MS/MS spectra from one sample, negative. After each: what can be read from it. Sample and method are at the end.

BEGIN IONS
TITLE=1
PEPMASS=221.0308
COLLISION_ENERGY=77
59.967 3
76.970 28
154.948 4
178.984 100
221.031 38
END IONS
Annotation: Reads as inorganic or metal-containing ion. Confidence 0.80. Retention time: 563 s.

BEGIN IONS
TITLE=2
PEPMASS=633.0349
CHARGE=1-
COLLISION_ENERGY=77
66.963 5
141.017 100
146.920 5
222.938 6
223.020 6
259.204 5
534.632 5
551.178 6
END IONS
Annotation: Probably not a sample metabolite as such: salt cluster ion, C16H24O16Na7-. A better scan would help confirm this. Confidence 0.71. Retention time: 563 s.

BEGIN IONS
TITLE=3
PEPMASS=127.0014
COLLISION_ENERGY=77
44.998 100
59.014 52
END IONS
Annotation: Probably not a sample metabolite as such: salt cluster ion, C3H4O4Na-. Confidence 0.97. Retention time: 564 s.

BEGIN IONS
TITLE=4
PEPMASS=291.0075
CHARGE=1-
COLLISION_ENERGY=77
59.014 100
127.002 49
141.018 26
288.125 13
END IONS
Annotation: Composition C7H14Cl2N2O4P-; not identified further. A better scan would help confirm this. Retention time: 564 s.

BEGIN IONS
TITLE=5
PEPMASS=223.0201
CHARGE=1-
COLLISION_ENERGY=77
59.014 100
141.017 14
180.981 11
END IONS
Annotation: Probably not a sample metabolite as such: salt cluster ion, C6H9O6Na2-. Confidence 0.97. Retention time: 564 s.

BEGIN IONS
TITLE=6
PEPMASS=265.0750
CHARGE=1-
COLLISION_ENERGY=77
59.014 100 C2H3O2-
64.970 7 HO2S-
78.049 8
93.058 8
124.114 10
196.071 8
199.127 10
END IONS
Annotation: Ion formula probably C10H17O6S-. Confidence 0.51. Retention time: 565 s.

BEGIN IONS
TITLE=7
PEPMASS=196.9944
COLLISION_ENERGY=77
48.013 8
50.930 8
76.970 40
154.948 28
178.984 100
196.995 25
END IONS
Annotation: Reads as inorganic or metal-containing ion. A better scan would help confirm this. Confidence 0.78. Retention time: 564 s.

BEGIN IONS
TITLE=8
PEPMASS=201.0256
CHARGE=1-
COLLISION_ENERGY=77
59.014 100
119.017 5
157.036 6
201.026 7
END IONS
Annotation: Tentative formulas, best first: C5H13O4S2- (score 0.21, explains 70%). Retention time: 564 s.

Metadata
Species: Escherichia coli
Mass spectrometer: Thermo Orbitrap Exploris 240
Time: 2 h
Strain: clinical isolate
Material: bacterial cell pellet
Dose: 4x MIC
Dataset: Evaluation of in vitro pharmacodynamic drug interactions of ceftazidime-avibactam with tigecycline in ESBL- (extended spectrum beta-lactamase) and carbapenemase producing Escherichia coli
